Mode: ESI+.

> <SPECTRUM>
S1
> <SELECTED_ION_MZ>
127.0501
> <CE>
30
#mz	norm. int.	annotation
127.0501	71	precursor
84.0808	97
81.0448	100	C4H5N2+ (loss of CH2O2)
58.0652	5
ID: [M+H]+ of C5H6N2O2, probably 4-imidazoleacetic acid, O=C(O)Cc1cnc[nH]1. A better scan would help confirm this. Estimated probability 0.73.
Chance of each structure for C5H6N2O2 [M+H]+: 4-imidazoleacetic acid, O=C(O)Cc1cnc[nH]1, p=73%; none of these, p=27%

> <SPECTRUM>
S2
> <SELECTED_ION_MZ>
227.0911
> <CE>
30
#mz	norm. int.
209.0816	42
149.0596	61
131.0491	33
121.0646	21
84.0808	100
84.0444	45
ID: Losses from the precursor: H2O to 209.0816. Fragments with one fitting formula: 121.0646 C8H9O+, 84.0808 C5H10N+, 84.0444 C4H6NO+. Often a marker: 84.0808 (lysine or pipecolate immonium), 84.0444 (glutamate or glutamine fragment); isomers are possible.

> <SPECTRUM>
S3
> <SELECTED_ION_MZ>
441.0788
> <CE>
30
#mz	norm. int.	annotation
441.0790	100	precursor
265.0471	9	C11H14KO5+ (loss of C6H8O6)
226.8586	3
226.8427	5
ID: C17H22KO11+; most likely C17H22O11 as [M+K]+. No structure assigned. This ion alone may not settle the call. Estimated probability 0.88.

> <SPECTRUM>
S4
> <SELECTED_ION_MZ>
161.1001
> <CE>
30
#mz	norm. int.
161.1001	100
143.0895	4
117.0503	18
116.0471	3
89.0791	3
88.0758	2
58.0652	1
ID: The ion is C7H14NO3+. The selected precursor is its M+1 isotope peak.

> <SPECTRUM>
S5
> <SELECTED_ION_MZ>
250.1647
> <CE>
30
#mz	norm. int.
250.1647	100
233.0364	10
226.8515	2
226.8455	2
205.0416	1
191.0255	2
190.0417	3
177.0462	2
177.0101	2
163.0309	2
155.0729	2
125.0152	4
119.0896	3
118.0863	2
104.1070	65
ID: Losses from the precursor: C6H10O4 to 104.1070. Fragments with one fitting formula: 104.1070 C5H14NO+. Often a marker: 104.1070 (choline); isomers are possible. Ranked ion formulas (unconfirmed): C11H24NO5+ (31% of fragment height).

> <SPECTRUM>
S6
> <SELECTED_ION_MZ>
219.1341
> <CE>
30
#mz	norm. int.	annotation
219.1344	100	precursor
203.1428	1
202.1081	9	C9H16NO4+ (loss of NH3)
177.1240	3	C7H17N2O3+ (loss of C2H2O)
175.1237	4
160.0859	20
160.0603	1	C6H10NO4+ (loss of C3H9N)
159.1028	3
159.0845	5
157.0972	2	C7H13N2O2+ (loss of C2H6O2)
118.0746	5
117.0737	3
116.0901	2
116.0706	4	C5H10NO2+ (loss of C4H9NO2)
115.0865	3	C5H11N2O+ (loss of C4H8O3)
114.0915	2	C6H12NO+ (loss of C3H7NO3)
113.0790	1
113.0709	2	C5H9N2O+ (loss of C4H10O3)
112.0870	3
112.0757	3	C6H10NO+ (loss of C3H9NO3)
82.9450	2
72.0809	3	C4H10N+ (loss of C5H9NO4)
71.0686	5
71.0493	2	C4H7O+ (loss of C5H12N2O3)
70.0652	15	C4H8N+ (loss of C5H11NO4)
60.0557	3
60.0446	1	C2H6NO+ (loss of C7H13NO3)
ID: Best ion formula, uncertain: C9H19N2O4+. Estimated probability 0.58.
Chance of each structure for C9H18N2O4 [M+H]+: 3-hydroxybutyroyl ornithine, CC(O)CC(=O)NC(CCCN)C(=O)O, p=21%; none of these, p=79%

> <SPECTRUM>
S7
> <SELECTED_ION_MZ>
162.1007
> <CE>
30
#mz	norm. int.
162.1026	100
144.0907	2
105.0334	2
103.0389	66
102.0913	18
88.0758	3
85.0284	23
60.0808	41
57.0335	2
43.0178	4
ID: Fragments with one fitting formula: 103.0389 C4H7O3+, 102.0913 C5H12NO+, 60.0808 C3H10N+.

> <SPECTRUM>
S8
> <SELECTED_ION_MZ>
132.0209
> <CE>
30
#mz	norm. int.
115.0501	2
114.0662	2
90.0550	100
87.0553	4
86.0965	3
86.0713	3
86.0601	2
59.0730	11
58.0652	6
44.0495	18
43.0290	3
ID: Fragments with one fitting formula: 44.0495 C2H6N+.

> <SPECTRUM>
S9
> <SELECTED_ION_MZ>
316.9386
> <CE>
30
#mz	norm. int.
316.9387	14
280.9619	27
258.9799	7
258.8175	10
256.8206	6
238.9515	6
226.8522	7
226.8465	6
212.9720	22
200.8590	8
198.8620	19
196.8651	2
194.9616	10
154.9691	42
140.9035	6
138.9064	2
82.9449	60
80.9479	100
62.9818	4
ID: Reads as inorganic or metal-containing ion. Estimated probability 0.80.

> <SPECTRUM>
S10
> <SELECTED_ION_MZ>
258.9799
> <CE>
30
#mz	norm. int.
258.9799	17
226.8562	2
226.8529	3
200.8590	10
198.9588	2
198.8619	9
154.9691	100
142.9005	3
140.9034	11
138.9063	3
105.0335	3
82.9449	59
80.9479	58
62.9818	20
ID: Reads as inorganic or metal-containing ion. Estimated probability 0.80.

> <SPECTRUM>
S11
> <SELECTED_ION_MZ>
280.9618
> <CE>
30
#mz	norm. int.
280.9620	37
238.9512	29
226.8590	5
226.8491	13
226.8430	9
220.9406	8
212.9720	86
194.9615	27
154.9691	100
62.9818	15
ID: Reads as inorganic or metal-containing ion. Estimated probability 0.80.

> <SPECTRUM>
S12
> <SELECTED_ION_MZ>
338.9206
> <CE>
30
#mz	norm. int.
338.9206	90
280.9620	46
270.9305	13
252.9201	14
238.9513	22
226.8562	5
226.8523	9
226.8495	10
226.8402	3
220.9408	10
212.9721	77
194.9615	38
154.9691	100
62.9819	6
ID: Reads as inorganic or metal-containing ion. Estimated probability 0.80.

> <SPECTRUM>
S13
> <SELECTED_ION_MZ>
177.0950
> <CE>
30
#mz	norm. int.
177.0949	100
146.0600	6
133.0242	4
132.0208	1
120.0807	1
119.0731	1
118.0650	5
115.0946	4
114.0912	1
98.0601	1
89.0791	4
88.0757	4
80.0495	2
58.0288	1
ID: The ion is C7H14NO4+. The selected precursor is its M+1 isotope peak.

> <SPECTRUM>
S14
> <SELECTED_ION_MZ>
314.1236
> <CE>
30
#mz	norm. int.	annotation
314.1234	28	precursor
269.2673	3
226.8566	4
182.0812	100	C9H12NO3+ (loss of C5H8O4)
164.0706	21	C9H10NO2+ (loss of C5H10O5)
138.0914	28	C8H12NO+ (loss of C6H8O6)
120.0809	2
116.0708	3
85.0286	6	C4H5O2+
70.0653	3
ID: Best ion formula, uncertain: C14H20NO7+. Estimated probability 0.51.

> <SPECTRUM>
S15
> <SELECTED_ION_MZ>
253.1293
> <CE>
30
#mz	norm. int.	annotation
253.1308	100	precursor
235.1079	4
226.8489	10
175.0866	5	C10H11N2O+ (loss of CH6N2O2)
124.0868	8	C6H10N3+ (loss of C5H7NO3)
123.0790	28	C6H9N3+•
122.0712	56	C6H8N3+ (loss of C5H9NO3)
114.0548	3	C5H8NO2+ (loss of C6H9N3O)
81.0448	49	C4H5N2+ (loss of C7H12N2O3)
ID: Best ion formula, uncertain: C11H17N4O3+. Estimated probability 0.53.

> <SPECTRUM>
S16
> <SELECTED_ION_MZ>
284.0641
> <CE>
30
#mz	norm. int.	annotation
284.0644	100	precursor
226.8523	4
226.8492	12
226.8459	14
110.0711	5	C5H8N3+ (loss of C4H7KO5)
85.1011	5	C6H13+ (loss of C3H2KN3O5)
71.0856	8	C5H11+
60.0809	54	C3H10N+
57.0700	14	C4H9+
ID: C9H15KN3O5+; most likely C9H15N3O5 as [M+K]+. No structure assigned. This ion alone may not settle the call. Estimated probability 0.80.

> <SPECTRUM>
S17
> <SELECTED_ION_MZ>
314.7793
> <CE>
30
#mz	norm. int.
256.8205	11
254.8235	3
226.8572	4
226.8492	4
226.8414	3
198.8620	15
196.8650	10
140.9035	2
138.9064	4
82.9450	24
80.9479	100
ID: Reads as inorganic or metal-containing ion. Estimated probability 0.80.

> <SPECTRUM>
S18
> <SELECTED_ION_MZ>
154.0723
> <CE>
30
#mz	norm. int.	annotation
154.0723	100	precursor
137.0458	2
136.0617	15	C5H6N5+ (loss of H2O)
136.0481	17
126.0774	51
110.0349	1
109.0509	4	C4H5N4+ (loss of CH3NO)
99.0666	1
82.0400	2
67.0155	3
ID: [M+H]+ of C5H7N5O, probably Nc1ncnc(N)c1NC=O. Likely class: Diazines. Estimated probability 0.89.
Chance of each structure for C5H7N5O [M+H]+: Nc1ncnc(N)c1NC=O, p=89%; none of these, p=11%

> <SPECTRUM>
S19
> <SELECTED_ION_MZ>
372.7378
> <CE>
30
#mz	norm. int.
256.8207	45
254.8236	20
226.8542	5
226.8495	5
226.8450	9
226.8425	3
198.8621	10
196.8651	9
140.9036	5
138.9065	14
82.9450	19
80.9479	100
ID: Reads as inorganic or metal-containing ion. Estimated probability 0.80.
